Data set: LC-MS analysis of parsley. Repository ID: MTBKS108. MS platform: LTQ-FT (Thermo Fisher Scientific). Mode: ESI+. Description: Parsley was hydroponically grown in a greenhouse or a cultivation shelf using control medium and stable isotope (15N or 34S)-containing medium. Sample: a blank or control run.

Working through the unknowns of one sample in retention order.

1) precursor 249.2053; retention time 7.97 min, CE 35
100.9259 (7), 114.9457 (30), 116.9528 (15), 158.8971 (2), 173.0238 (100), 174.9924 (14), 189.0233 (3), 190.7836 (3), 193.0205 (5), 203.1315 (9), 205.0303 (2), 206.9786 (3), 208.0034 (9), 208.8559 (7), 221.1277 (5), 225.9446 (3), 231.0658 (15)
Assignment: Reads as inorganic or metal-containing ion. A better scan would help confirm this. Estimated probability 0.78.

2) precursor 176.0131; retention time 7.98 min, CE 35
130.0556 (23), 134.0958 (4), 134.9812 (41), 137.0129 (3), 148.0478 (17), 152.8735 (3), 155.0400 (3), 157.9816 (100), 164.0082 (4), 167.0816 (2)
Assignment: Reads as inorganic or metal-containing ion. A better scan would help confirm this. Estimated probability 0.78.

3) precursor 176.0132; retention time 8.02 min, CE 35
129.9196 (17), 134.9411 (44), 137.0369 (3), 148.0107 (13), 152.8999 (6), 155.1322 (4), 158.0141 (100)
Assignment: Reads as inorganic or metal-containing ion. A better scan would help confirm this. Estimated probability 0.78.

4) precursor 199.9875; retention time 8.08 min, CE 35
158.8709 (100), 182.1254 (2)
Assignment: Reads as inorganic or metal-containing ion. A better scan would help confirm this. Estimated probability 0.78.

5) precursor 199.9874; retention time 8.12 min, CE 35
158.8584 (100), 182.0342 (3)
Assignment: Reads as inorganic or metal-containing ion. A better scan would help confirm this. Estimated probability 0.78.

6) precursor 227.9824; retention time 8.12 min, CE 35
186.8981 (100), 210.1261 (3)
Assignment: Reads as inorganic or metal-containing ion. A better scan would help confirm this. Estimated probability 0.78.

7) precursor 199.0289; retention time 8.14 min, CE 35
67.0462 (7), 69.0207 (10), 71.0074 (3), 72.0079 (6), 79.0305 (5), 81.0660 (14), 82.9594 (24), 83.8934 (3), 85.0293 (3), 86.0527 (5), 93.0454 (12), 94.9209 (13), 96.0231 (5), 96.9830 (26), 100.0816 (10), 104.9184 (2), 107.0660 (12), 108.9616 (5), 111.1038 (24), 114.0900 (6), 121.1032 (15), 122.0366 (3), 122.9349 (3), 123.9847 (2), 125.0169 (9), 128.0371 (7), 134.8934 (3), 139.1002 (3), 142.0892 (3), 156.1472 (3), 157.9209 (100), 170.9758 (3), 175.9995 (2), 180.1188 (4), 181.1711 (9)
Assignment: Low-mass fragments fit 93.0454 C5H5N2+, 72.0079 C2H2NO2+. The spectrum may be mixed.

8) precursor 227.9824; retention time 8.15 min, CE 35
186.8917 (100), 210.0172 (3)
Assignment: Reads as inorganic or metal-containing ion. A better scan would help confirm this. Estimated probability 0.78.

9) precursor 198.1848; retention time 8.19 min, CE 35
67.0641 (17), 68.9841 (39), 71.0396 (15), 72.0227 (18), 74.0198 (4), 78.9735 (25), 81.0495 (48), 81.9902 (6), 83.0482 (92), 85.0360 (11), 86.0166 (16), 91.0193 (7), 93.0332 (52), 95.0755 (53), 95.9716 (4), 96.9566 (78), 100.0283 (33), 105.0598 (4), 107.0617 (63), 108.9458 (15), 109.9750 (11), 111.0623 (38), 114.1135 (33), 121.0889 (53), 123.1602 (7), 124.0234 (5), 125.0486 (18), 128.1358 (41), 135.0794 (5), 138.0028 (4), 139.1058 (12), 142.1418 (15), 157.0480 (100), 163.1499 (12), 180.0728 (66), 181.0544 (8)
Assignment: Ion formula probably C12H24NO+. Much of the strong signal is not assigned to this ion.

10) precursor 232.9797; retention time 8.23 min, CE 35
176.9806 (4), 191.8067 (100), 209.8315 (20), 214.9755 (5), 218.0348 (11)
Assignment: Reads as inorganic or metal-containing ion. Estimated probability 0.65.

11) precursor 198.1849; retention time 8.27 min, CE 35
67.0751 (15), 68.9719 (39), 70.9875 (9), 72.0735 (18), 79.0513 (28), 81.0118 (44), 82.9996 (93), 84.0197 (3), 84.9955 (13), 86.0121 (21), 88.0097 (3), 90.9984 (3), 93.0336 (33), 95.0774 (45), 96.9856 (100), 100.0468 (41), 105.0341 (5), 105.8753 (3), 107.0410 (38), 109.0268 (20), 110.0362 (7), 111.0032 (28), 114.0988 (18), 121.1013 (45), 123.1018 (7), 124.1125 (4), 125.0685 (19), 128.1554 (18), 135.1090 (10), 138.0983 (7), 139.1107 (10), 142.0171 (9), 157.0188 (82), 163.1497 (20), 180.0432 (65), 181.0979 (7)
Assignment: Ion formula probably C12H24NO+. Much of the strong signal is not assigned to this ion.

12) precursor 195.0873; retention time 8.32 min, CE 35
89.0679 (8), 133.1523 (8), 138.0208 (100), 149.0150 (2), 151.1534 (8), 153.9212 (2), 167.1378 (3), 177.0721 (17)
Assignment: Ion formula probably C8H11N4O2+. A better scan would help confirm this. Much of the strong signal is not assigned to this ion.

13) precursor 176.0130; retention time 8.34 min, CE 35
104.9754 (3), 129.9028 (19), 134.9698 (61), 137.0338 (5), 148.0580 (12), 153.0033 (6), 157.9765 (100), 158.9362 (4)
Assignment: Reads as inorganic or metal-containing ion. Estimated probability 0.65. The spectrum may be mixed.

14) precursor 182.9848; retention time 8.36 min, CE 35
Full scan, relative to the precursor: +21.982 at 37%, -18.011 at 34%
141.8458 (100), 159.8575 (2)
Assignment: Reads as inorganic or metal-containing ion. Estimated probability 0.65.

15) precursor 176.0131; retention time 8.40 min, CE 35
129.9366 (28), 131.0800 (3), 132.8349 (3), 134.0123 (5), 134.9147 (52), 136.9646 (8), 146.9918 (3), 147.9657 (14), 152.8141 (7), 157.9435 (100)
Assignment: Reads as inorganic or metal-containing ion. Estimated probability 0.65. The spectrum may be mixed.

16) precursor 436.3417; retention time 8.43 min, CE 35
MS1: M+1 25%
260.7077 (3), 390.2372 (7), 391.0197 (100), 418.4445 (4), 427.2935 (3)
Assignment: Ion formula probably C26H46NO4+. Much of the strong signal is not assigned to this ion.
